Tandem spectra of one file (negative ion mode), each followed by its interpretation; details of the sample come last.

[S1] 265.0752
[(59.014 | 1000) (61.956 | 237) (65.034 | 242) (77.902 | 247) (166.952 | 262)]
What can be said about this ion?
Tentative composition C10H17O6S-. This scan alone may not settle the call. Estimated probability 0.88. tR 741 s. CE 77.
Annotated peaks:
m/z 59.014 C2H3O2-

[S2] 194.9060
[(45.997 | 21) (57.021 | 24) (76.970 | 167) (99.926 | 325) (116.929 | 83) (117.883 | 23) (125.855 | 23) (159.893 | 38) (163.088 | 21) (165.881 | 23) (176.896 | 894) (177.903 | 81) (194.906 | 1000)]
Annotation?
Likely inorganic or metal-containing ion. Estimated probability 0.80. tR 742 s. CE 77.

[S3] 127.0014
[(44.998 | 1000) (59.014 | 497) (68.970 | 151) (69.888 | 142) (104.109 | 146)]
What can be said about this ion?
Reads as salt cluster ion (C3H4O4Na-). Estimated probability 0.97. tR 742 s. CE 77.

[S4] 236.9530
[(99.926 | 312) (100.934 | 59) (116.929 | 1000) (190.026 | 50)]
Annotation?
Likely inorganic or metal-containing ion. This scan alone may not settle the call. Estimated probability 0.78. tR 743 s. CE 77.

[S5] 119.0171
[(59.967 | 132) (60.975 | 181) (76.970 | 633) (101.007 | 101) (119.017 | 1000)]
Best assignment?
Tentative composition C4H7O2S-. Class: Sulfonyls. Estimated probability 0.51. tR 741 s. CE 77.
Annotated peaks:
m/z 60.975 CHOS- loss of C3H6O
m/z 76.970 CHO2S- loss of C3H6
m/z 101.007 C4H5OS- loss of H2O
m/z 119.017 C4H7O2S- precursor

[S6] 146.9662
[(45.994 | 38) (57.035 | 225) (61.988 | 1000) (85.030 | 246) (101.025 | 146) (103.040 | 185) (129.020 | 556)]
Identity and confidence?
Unassigned. The spectrum may be mixed. tR 741 s. CE 77.

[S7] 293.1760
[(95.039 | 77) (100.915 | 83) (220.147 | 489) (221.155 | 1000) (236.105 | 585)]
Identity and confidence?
C17H25O4-; most likely C17H26O4 as [M-H]-. No structure assigned. Class: Prenol lipids. Estimated probability 0.70. tR 743 s. CE 77.
Annotated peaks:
m/z 220.147 C14H20O2-•
m/z 221.155 C14H21O2- loss of C3H4O2
m/z 236.105 C13H16O4-•

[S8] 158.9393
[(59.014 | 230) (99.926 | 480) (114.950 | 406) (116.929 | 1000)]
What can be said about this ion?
Likely inorganic or metal-containing ion. Estimated probability 0.80. tR 741 s. CE 77.

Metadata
Source: Escherichia coli
Instrument: Thermo Orbitrap Exploris 240
Strain: clinical isolate
Material: bacterial cell pellet
Time: 4 h
Dose: 4x MIC
Project: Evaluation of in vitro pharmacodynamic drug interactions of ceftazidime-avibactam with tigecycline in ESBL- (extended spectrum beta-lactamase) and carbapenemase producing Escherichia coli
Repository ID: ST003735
